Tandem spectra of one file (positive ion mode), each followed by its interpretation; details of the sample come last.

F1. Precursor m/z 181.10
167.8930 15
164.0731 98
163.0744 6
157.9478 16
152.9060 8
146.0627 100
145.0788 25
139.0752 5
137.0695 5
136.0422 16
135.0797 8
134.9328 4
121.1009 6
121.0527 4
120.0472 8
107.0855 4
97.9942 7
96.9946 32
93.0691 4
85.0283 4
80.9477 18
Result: Formula: undetermined. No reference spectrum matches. Observed at 0.6 min.

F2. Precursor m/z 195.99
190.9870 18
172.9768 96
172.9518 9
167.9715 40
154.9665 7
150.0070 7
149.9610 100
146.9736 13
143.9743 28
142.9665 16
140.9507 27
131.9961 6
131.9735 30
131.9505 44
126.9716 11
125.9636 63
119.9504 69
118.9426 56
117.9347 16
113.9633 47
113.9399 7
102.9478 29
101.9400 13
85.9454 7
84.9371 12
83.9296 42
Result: Likely inorganic or metal-containing ion. Confidence 0.80. Observed at 0.6 min.

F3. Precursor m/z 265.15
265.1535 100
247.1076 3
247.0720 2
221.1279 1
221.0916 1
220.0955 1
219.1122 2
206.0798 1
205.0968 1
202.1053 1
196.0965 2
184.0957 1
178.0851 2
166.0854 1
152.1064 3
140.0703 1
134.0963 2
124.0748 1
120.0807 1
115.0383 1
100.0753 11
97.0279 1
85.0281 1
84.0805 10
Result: By mass alone: 152.1064 C9H14NO+, 140.0703 C7H10NO2+, 134.0963 C9H12N+, 120.0807 C8H10N+, 100.0753 C5H10NO+, 97.0279 C5H5O2+, 85.0281 C4H5O2+. Formula: undetermined. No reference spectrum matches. Observed at 0.9 min.

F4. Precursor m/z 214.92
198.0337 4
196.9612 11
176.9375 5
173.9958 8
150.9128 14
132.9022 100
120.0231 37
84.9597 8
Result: Likely inorganic or metal-containing ion. This scan alone may not settle the call. Confidence 0.74. Observed at 0.6 min.

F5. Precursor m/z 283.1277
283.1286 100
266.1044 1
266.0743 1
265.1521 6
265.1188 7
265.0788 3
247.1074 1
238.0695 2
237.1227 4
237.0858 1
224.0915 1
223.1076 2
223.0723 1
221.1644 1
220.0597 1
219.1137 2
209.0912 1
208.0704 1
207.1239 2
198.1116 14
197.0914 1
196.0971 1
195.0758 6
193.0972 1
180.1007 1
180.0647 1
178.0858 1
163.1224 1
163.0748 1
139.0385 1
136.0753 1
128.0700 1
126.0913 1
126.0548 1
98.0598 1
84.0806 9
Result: By mass alone: 163.1224 C10H15N2+, 139.0385 C7H7O3+, 136.0753 C8H10NO+, 128.0700 C6H10NO2+, 126.0913 C7H12NO+, 126.0548 C6H8NO2+, 98.0598 C5H8NO+, 84.0806 C5H10N+. Commonly read as 84.0806 (lysine or pipecolate immonium), though other structures fit. Formula: undetermined. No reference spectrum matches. Observed at 1.0 min.

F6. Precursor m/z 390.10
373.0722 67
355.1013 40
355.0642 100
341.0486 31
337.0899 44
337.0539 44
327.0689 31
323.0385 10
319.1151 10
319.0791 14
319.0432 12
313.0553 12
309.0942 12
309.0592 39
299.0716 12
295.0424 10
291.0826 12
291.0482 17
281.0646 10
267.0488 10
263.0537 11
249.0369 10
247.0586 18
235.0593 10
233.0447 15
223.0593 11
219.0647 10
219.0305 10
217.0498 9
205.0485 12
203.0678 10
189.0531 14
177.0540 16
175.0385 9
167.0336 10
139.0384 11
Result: By mass alone: 139.0384 C7H7O3+. Formula: undetermined. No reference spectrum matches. Observed at 0.9 min.

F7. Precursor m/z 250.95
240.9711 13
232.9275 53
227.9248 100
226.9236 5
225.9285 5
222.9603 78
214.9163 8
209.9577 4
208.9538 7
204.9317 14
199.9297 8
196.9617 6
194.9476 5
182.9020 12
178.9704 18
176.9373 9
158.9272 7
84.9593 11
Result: Likely inorganic or metal-containing ion. Confidence 0.80. Observed at 0.6 min.

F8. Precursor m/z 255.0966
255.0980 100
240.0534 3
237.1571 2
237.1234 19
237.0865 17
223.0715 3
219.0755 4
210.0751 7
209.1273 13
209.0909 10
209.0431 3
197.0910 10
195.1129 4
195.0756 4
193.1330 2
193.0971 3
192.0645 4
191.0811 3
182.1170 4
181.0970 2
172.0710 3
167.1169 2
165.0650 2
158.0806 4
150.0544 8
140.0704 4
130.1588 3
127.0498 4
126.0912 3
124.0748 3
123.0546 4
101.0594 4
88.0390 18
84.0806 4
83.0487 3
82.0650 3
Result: By mass alone: 158.0806 C7H12NO3+, 140.0704 C7H10NO2+, 127.0498 C5H7N2O2+, 126.0912 C7H12NO+, 123.0546 C6H7N2O+, 101.0594 C5H9O2+, 88.0390 C3H6NO2+, 84.0806 C5H10N+, 83.0487 C5H7O+, 82.0650 C5H8N+. Commonly read as 84.0806 (lysine or pipecolate immonium), though other structures fit. Formula: undetermined. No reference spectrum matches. Observed at 0.9 min.

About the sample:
Source given for the study: environmental samples
Acquired on: Q Exactive
Method: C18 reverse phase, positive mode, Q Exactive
Setting: Amazon rain-forest soil
Material: soil dissolved organic matter
Extract: solid phase extraction (PPL), methanol
Dataset: Soil DOM
